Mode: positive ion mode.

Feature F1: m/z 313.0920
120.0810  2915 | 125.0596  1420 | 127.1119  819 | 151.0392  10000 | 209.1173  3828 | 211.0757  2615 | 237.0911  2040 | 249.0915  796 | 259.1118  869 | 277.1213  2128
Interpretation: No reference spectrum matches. Candidate ion formulas, none certain: C14H17O8+ (55% of fragment height). Top candidate: [M+H]+ of C14H16O8. Assuming C14H17O8+: peaks explained: 151.0392 C8H7O3+, 125.0596 C7H9O2+. Mass differences fit C6H10O5 to 151.0392. RT = 2.7 min

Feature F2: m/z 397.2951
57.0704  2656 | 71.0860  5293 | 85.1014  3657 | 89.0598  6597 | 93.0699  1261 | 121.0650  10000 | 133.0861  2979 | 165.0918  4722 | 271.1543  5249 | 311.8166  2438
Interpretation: [M+H]+ of C23H40O5; a weak lead is nonoxynol 4, CCCCCCCCCc1ccc(OCCOCCOCCOCCO)cc1 or something close to it. RT = 5.8 min.
Chance of each structure for C23H40O5 [M+H]+: CCCCCCC(C)(C)c1ccc(OCCOCCOCCOCCO)cc1: 17%; nonoxynol 4, CCCCCCCCCc1ccc(OCCOCCOCCOCCO)cc1: 15%; other: 68%
Annotated peaks: m/z 57.0704 C4H9+; m/z 71.0860 C5H11+; m/z 85.1014 C6H13+; m/z 93.0699 C7H9+; m/z 121.0650 C8H9O+; m/z 165.0918 C10H13O2+; m/z 271.1543 C14H23O5+

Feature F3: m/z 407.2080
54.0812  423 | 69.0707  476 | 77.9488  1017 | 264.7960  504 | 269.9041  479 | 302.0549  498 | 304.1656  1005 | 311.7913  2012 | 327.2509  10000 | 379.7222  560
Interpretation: Ion formula probably C17H36NaO7S+. This ion alone may not settle the call. RT = 4.9 min.
Annotated peaks: m/z 69.0707 C5H9+; m/z 327.2509 C17H36NaO4+

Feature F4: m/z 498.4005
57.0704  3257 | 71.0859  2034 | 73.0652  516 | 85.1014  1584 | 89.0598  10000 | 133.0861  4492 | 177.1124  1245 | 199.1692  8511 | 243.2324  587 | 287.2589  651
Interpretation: [M+NH4]+ of C25H52O8; a weak lead is CCCCCCCCCCCOCCOCCOCCOCCOCCOCCOCCO or something close to it. RT = 5.0 min.
Chance of each structure for C25H52O8 [M+NH4]+: CCCCCCCCCCCOCCOCCOCCOCCOCCOCCOCCO: 66%; other: 34%
Annotated peaks: m/z 57.0704 C4H9+; m/z 71.0859 C5H11+; m/z 73.0652 C4H9O+; m/z 85.1014 C6H13+; m/z 89.0598 C4H9O2+; m/z 133.0861 C6H13O3+; m/z 177.1124 C8H17O4+; m/z 199.1692 C12H23O2+; m/z 243.2324 C15H31O2+

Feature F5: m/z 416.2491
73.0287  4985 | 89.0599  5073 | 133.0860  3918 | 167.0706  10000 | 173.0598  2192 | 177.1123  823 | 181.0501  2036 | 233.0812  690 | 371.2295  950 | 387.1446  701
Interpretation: Ion C17H38NO10+, likely [M+NH4]+ of C17H34O10; structure open. RT = 2.6 min.
Chance of each structure for C17H34O10 [M+NH4]+: O=COCCOCCOCCOCCOCCOCCOCCOCCO (in silico): 13%; O=C(O)CCOCCOCCOCCOCCOCCOCCOCCO: 6%; COC(=O)COCCOCCOCCOCCOCCOCCOCCO: 3%; other: 78%
Annotated peaks: m/z 73.0287 C3H5O2+; m/z 89.0599 C4H9O2+; m/z 133.0860 C6H13O3+; m/z 167.0706 C9H11O3+; m/z 173.0598 C11H9O2+; m/z 177.1123 C8H17O4+; m/z 181.0501 C9H9O4+

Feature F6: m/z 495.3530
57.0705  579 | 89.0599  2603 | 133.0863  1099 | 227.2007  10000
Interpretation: Ion formula probably C25H51O9+. RT = 5.3 min.
Annotated peaks: m/z 57.0705 C4H9+; m/z 89.0599 C4H9O2+; m/z 133.0863 C6H13O3+; m/z 227.2007 C14H27O2+

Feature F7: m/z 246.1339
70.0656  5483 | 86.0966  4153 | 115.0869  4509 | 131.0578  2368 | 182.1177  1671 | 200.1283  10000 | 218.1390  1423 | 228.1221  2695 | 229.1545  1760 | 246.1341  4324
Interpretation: Ion C11H20NO5+, likely [M+H]+ of C11H19NO5; structure open. RT = 0.4 min.
Chance of each structure for C11H19NO5 [M+H]+: CC(C)CC(C(=O)O)N1CC(O)CC1C(=O)O: 16%; CC(=O)CC(NC(CC(C)C)C(=O)O)C(=O)O (in silico): 12%; other: 72%
Annotated peaks: m/z 70.0656 C4H8N+; m/z 86.0966 C5H12N+; m/z 182.1177 C10H16NO2+; m/z 200.1283 C10H18NO3+; m/z 218.1390 C10H20NO4+; m/z 246.1341 precursor

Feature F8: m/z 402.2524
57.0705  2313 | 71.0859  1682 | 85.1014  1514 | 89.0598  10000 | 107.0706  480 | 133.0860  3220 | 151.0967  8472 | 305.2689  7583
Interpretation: Ion formula probably C17H40NO7S+. RT = 4.9 min.
Chance of each structure for C17H36O7S [M+NH4]+: 2-[2-(2-undecoxyethoxy)ethoxy]ethyl hydrogen sulfate, CCCCCCCCCCCOCCOCCOCCOS(=O)(=O)O: 38%; other: 62%
Annotated peaks: m/z 57.0705 C4H9+; m/z 71.0859 C5H11+; m/z 85.1014 C6H13+; m/z 89.0598 C4H9O2+; m/z 107.0706 C4H11O3+; m/z 133.0860 C6H13O3+; m/z 151.0967 C6H15O4+; m/z 305.2689 C17H37O4+

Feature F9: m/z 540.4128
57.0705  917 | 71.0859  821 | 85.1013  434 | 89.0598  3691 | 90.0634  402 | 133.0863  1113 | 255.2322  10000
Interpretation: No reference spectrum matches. Formula: undetermined. By mass alone: 133.0863 C6H13O3+, 89.0598 C4H9O2+, 71.0859 C5H11+. Possible markers: 89.0598 (polyethylene glycol unit). RT = 5.8 min

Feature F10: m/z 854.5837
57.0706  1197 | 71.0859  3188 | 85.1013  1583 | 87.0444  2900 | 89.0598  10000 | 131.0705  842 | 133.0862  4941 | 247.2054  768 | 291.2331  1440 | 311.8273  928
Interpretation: [M+NH4]+ of C43H80O15; a weak lead is CCCCCCCCCc1ccc(OCCOCCOCCOCCOCCOCCOCCOCCOCCOCCOCCOCCOCCOCCO)cc1 or something close to it. RT = 5.5 min.
Chance of each structure for C43H80O15 [M+NH4]+: CCCCCCCCCc1ccc(OCCOCCOCCOCCOCCOCCOCCOCCOCCOCCOCCOCCOCCOCCO)cc1: 33%; CCC(C)CCC(CC)c1ccc(OCCOCCOCCOCCOCCOCCOCCOCCOCCOCCOCCOCCOCCOCCO)cc1: 6%; CCCCCCC(C)(C)c1ccc(OCCOCCOCCOCCOCCOCCOCCOCCOCCOCCOCCOCCOCCOCCO)cc1: 4%; other: 57%
Annotated peaks: m/z 57.0706 C4H9+; m/z 71.0859 C5H11+; m/z 85.1013 C6H13+; m/z 87.0444 C4H7O2+; m/z 89.0598 C4H9O2+; m/z 131.0705 C6H11O3+; m/z 133.0862 C6H13O3+; m/z 247.2054 C17H27O+; m/z 291.2331 C19H31O2+

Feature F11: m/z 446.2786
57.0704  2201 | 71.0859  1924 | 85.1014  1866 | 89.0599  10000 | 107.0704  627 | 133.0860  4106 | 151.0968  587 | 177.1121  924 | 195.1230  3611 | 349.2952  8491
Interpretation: [M+NH4]+ of C19H40O8S; a weak lead is CCCCCCCCCCCOCCOCCOCCOCCOS(=O)(=O)O or something close to it. RT = 4.9 min.
Chance of each structure for C19H40O8S [M+NH4]+: CCCCCCCCCCCOCCOCCOCCOCCOS(=O)(=O)O: 59%; other: 41%
Annotated peaks: m/z 57.0704 C4H9+; m/z 71.0859 C5H11+; m/z 85.1014 C6H13+; m/z 89.0599 C4H9O2+; m/z 107.0704 C4H11O3+; m/z 133.0860 C6H13O3+; m/z 151.0968 C6H15O4+; m/z 177.1121 C8H17O4+; m/z 195.1230 C8H19O5+; m/z 349.2952 C19H41O5+

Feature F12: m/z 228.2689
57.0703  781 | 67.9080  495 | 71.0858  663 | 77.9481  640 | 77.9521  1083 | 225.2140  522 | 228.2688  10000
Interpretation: Ion formula probably C15H34N+. RT = 5.2 min

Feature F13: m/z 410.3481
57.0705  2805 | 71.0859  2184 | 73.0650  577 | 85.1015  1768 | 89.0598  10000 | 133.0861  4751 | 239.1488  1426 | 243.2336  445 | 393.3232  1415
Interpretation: [M+NH4]+ of C21H44O6; a weak lead is 2-[2-[2-[2-(2-undecoxyethoxy)ethoxy]ethoxy]ethoxy]ethanol, CCCCCCCCCCCOCCOCCOCCOCCOCCO or something close to it. RT = 4.9 min.
Chance of each structure for C21H44O6 [M+NH4]+: 2-[2-[2-[2-(2-undecoxyethoxy)ethoxy]ethoxy]ethoxy]ethanol, CCCCCCCCCCCOCCOCCOCCOCCOCCO: 57%; CC(C)CCCCCCCCOCCOCCOCCOCCOCCO: 6%; CCCCCCCC(C)CCOCCOCCOCCOCCOCCO: 5%; CCC(C)CCCCCCCOCCOCCOCCOCCOCCO: 5%; other: 27%
Annotated peaks: m/z 57.0705 C4H9+; m/z 71.0859 C5H11+; m/z 73.0650 C4H9O+; m/z 85.1015 C6H13+; m/z 239.1488 C10H23O6+

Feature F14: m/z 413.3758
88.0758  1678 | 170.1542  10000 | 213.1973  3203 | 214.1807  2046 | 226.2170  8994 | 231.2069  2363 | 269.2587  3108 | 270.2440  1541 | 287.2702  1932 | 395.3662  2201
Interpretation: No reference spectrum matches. Formula: undetermined. Mass differences fit H2O to 395.3662. By mass alone: 170.1542 C10H20NO+, 88.0758 C4H10NO+. RT = 6.0 min

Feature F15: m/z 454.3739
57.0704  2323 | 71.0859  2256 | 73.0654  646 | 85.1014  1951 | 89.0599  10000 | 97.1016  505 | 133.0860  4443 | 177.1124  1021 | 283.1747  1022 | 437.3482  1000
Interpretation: [M+NH4]+ of C23H48O7; a weak lead is CCCCCCCCCCCOCCOCCOCCOCCOCCOCCO or something close to it. RT = 5.0 min.
Chance of each structure for C23H48O7 [M+NH4]+: CCCCCCCCCCCOCCOCCOCCOCCOCCOCCO: 67%; other: 33%
Annotated peaks: m/z 57.0704 C4H9+; m/z 71.0859 C5H11+; m/z 73.0654 C4H9O+; m/z 85.1014 C6H13+; m/z 89.0599 C4H9O2+; m/z 97.1016 C7H13+; m/z 133.0860 C6H13O3+; m/z 177.1124 C8H17O4+; m/z 283.1747 C12H27O7+; m/z 437.3482 C23H49O7+

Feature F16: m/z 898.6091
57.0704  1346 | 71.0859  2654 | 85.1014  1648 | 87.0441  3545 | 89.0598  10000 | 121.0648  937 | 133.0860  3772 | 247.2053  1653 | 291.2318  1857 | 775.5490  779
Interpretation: [M+NH4]+ of C45H84O16; a weak lead is CCCCCCCCCc1ccc(OCCOCCOCCOCCOCCOCCOCCOCCOCCOCCOCCOCCOCCOCCOCCO)cc1 or something close to it. RT = 5.5 min.
Chance of each structure for C45H84O16 [M+NH4]+: CCCCCCCCCc1ccc(OCCOCCOCCOCCOCCOCCOCCOCCOCCOCCOCCOCCOCCOCCOCCO)cc1: 38%; CCCCCCCCCc1ccccc1OCCOCCOCCOCCOCCOCCOCCOCCOCCOCCOCCOCCOCCOCCOCCO: 6%; CCC(C)CCC(CC)c1ccc(OCCOCCOCCOCCOCCOCCOCCOCCOCCOCCOCCOCCOCCOCCOCCO)cc1: 4%; CCCCCCC(C)(C)c1ccc(OCCOCCOCCOCCOCCOCCOCCOCCOCCOCCOCCOCCOCCOCCOCCO)cc1: 4%; CCCCCC(C)(CC)c1ccc(OCCOCCOCCOCCOCCOCCOCCOCCOCCOCCOCCOCCOCCOCCOCCO)cc1: 3%; other: 45%
Annotated peaks: m/z 57.0704 C4H9+; m/z 71.0859 C5H11+; m/z 85.1014 C6H13+; m/z 87.0441 C4H7O2+; m/z 89.0598 C4H9O2+; m/z 121.0648 C8H9O+; m/z 133.0860 C6H13O3+; m/z 247.2053 C17H27O+; m/z 291.2318 C19H31O2+

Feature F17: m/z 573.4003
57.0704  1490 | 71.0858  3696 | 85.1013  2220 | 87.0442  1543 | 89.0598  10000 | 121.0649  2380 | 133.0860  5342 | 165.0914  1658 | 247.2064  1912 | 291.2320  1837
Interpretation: [M+H]+ of C31H56O9; a weak lead is CCCCCCCCCc1ccc(OCCOCCOCCOCCOCCOCCOCCOCCO)cc1 or something close to it. Likely class: Phenol ethers. RT = 5.7 min.
Chance of each structure for C31H56O9 [M+H]+: CCCCCCCCCc1ccc(OCCOCCOCCOCCOCCOCCOCCOCCO)cc1: 36%; CCCCCCC(C)(C)c1ccc(OCCOCCOCCOCCOCCOCCOCCOCCO)cc1: 4%; CCCCC(CCCC)c1ccc(OCCOCCOCCOCCOCCOCCOCCOCCO)cc1: 3%; other: 57%
Annotated peaks: m/z 57.0704 C4H9+; m/z 71.0858 C5H11+; m/z 85.1013 C6H13+; m/z 87.0442 C4H7O2+; m/z 121.0649 C8H9O+; m/z 165.0914 C10H13O2+; m/z 247.2064 C17H27O+; m/z 291.2320 C19H31O2+

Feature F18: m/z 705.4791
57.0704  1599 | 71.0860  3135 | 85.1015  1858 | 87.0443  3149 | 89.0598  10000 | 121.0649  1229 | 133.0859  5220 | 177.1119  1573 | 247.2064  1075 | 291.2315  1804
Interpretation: [M+H]+ of C37H68O12; a weak lead is CCCCCCCCCc1ccc(OCCOCCOCCOCCOCCOCCOCCOCCOCCOCCOCCO)cc1 or something close to it. RT = 5.6 min.
Chance of each structure for C37H68O12 [M+H]+: CCCCCCCCCc1ccc(OCCOCCOCCOCCOCCOCCOCCOCCOCCOCCOCCO)cc1: 30%; other: 70%
Annotated peaks: m/z 57.0704 C4H9+; m/z 71.0860 C5H11+; m/z 85.1015 C6H13+; m/z 87.0443 C4H7O2+; m/z 89.0598 C4H9O2+; m/z 121.0649 C8H9O+; m/z 133.0859 C6H13O3+; m/z 177.1119 C8H17O4+; m/z 247.2064 C17H27O+; m/z 291.2315 C19H31O2+

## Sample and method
Source: Homo sapiens
Instrument: Q Exactive
Study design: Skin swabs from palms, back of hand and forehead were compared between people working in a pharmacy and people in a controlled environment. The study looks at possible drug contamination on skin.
Material: skin swab
Title: Pharm vs Control Skin study
Keywords: Skin, Metabolomics, Drugs
